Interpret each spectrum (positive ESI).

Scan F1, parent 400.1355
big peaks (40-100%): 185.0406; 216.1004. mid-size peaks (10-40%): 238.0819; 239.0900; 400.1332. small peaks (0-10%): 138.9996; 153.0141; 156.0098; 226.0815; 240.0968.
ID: Likely formula C19H23NO7 ([M+Na]+, ion C19H23NNaO7+). It comes off at 5.8 min.
Peak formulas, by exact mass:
  m/z 153.0141 C5H6NaO4+
  m/z 185.0406 C6H10NaO5+
  m/z 216.1004 C13H14NO2+
  m/z 226.0815 C12H13NNaO2+
  m/z 238.0819 C13H13NNaO2+
  m/z 239.0900 C12H15O5+
  m/z 400.1332 C19H23NNaO7+ (precursor)

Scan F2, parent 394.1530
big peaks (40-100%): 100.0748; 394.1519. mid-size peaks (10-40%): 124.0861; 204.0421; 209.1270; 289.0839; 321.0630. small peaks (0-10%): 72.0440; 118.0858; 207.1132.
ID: Fragments with one fitting formula: 124.0861 C6H10N3+, 118.0858 C5H12NO2+, 100.0748 C5H10NO+, 72.0440 C3H6NO+. Tentative formulas, best first: C17H24N5O4S+ (score 0.18, explains 76%). It comes off at 5.9 min.

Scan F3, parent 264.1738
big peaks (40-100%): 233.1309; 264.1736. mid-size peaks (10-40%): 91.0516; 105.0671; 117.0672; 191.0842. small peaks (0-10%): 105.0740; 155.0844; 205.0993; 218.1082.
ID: Composition C19H22N+; not identified further. Class: Dibenzocycloheptenes. This scan alone may not settle the call. It comes off at 6.1 min.
Peak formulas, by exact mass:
  m/z 155.0844 C12H11+
  m/z 191.0842 C15H11+ (loss of C4H11N)
  m/z 205.0993 C16H13+ (loss of C3H9N)
  m/z 233.1309 C18H17+ (loss of CH5N)
  m/z 264.1736 C19H22N+ (precursor)

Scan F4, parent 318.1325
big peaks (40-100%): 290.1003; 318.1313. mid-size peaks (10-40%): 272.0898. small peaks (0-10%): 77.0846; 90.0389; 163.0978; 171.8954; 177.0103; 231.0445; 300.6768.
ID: Best ion formula, uncertain: C17H20NO5+. This scan alone may not settle the call. It comes off at 6.1 min.
Peak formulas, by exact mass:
  m/z 163.0978 C10H13NO+•
  m/z 272.0898 C15H14NO4+ (loss of C2H6O)
  m/z 290.1003 C15H16NO5+ (loss of C2H4)
  m/z 318.1313 C17H20NO5+ (precursor)

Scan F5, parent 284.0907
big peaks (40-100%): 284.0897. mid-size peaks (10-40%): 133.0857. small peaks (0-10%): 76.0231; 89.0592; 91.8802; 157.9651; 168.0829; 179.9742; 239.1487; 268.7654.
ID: Best ion formula, uncertain: C16H14NO4+. This scan alone may not settle the call. It comes off at 6.5 min.

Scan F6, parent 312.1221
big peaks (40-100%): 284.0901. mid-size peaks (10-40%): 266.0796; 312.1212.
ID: Likely formula C18H17NO4 ([M+H]+, ion C18H18NO4+). It comes off at 6.6 min.
Peak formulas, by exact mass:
  m/z 266.0796 C16H12NO3+ (loss of C2H6O)
  m/z 284.0901 C16H14NO4+ (loss of C2H4)
  m/z 312.1212 C18H18NO4+ (precursor)
Candidates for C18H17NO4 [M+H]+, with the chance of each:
  CCOC(=O)c1cc2c(n(-c3ccccc3)c1=O)CCCC2=O 0.07
  CCOC(=O)c1cc2c(=O)c3c(C)cc(C)cc3oc2nc1C 0.06
  other 0.87

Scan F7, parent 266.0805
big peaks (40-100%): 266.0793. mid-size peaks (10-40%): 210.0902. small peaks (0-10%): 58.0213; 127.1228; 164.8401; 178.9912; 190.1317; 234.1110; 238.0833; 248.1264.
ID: Best ion formula, uncertain: C16H12NO3+. This scan alone may not settle the call. It comes off at 6.6 min.
Peak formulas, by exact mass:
  m/z 210.0902 C14H12NO+ (loss of C2O2)
  m/z 266.0793 C16H12NO3+ (precursor)

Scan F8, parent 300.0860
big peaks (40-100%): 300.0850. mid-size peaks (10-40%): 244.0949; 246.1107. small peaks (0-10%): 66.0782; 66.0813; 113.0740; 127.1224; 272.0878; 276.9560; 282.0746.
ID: Neutral losses: H2O to 282.0746. It comes off at 6.7 min.

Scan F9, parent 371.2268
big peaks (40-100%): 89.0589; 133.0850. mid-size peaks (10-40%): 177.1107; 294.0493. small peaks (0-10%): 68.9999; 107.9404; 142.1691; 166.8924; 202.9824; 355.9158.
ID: Likely Octaethylene glycol, OCCOCCOCCOCCOCCOCCOCCOCCO (C16H34O9, [M+H]+). Class: Organooxygen compounds. This scan alone may not settle the call. It comes off at 7.4 min.
Peak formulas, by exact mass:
  m/z 89.0589 C4H9O2+
  m/z 133.0850 C6H13O3+
  m/z 177.1107 C8H17O4+
Candidates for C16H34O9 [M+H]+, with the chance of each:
  Octaethylene glycol, OCCOCCOCCOCCOCCOCCOCCOCCO 0.85
  other 0.15

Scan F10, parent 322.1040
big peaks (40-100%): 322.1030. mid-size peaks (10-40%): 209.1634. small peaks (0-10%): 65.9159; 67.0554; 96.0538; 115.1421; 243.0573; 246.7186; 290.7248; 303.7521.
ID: Composition C17H17NNaO4+; not identified further. Another ion of the same compound would help confirm this. It comes off at 7.7 min.

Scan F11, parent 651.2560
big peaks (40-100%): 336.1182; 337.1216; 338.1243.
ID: Tentative formulas, best first: C31H43N2O11S+ (score 0.21, explains 100%). It comes off at 8.4 min.

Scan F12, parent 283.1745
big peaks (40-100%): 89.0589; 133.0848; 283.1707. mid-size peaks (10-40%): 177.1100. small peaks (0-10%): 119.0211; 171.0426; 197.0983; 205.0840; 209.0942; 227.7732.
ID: Likely Hexaethylene glycol, OCCOCCOCCOCCOCCOCCO (C12H26O7, [M+H]+). Class: Organooxygen compounds. This scan alone may not settle the call. It comes off at 9.1 min.
Peak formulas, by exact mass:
  m/z 89.0589 C4H9O2+
  m/z 133.0848 C6H13O3+
  m/z 177.1100 C8H17O4+
  m/z 283.1707 C12H27O7+ (precursor)
Candidates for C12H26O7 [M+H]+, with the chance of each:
  Hexaethylene glycol, OCCOCCOCCOCCOCCOCCO 0.82
  other 0.18

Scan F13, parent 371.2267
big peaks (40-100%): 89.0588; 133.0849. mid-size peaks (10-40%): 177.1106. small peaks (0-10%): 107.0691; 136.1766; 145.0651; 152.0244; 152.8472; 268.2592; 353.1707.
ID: Best ion formula, uncertain: C16H35O9+. Possibly formed in the source. It comes off at 9.7 min.
Peak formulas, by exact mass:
  m/z 89.0588 C4H9O2+
  m/z 107.0691 C4H11O3+
  m/z 133.0849 C6H13O3+
  m/z 177.1106 C8H17O4+

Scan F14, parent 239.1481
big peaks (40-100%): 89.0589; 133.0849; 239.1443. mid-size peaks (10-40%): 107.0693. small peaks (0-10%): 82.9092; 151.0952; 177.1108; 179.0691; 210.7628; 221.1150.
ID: Tentatively pentaethylene glycol, OCCOCCOCCOCCOCCO (C10H22O6, [M+H]+). Class: Organooxygen compounds. It comes off at 9.8 min.
Peak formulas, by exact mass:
  m/z 89.0589 C4H9O2+
  m/z 107.0693 C4H11O3+
  m/z 133.0849 C6H13O3+
  m/z 151.0952 C6H15O4+ (loss of C4H8O2)
  m/z 177.1108 C8H17O4+ (loss of C2H6O2)
Candidates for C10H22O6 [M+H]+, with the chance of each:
  pentaethylene glycol, OCCOCCOCCOCCOCCO 0.59
  other 0.41

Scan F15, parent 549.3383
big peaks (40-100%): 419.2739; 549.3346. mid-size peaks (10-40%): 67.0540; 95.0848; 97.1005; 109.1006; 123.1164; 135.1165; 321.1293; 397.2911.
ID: Fragments with one fitting formula: 123.1164 C9H15+, 109.1006 C8H13+, 97.1005 C7H13+, 95.0848 C7H11+, 67.0540 C5H7+. It comes off at 10.8 min.

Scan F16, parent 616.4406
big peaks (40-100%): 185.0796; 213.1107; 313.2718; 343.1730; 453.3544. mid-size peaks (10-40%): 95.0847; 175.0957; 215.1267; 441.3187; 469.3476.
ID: Best ion formula, uncertain: C33H62NO9+. It comes off at 11.0 min.
Peak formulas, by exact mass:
  m/z 95.0847 C7H11+
  m/z 175.0957 C8H15O4+
  m/z 185.0796 C9H13O4+
  m/z 213.1107 C11H17O4+
  m/z 215.1267 C11H19O4+
  m/z 313.2718 C19H37O3+
  m/z 343.1730 C17H27O7+
  m/z 441.3187 C25H45O6+
  m/z 453.3544 C27H49O5+

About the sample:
Acquired on: LTQ Orbitrap Elite
Run type: pooled QC
Dataset: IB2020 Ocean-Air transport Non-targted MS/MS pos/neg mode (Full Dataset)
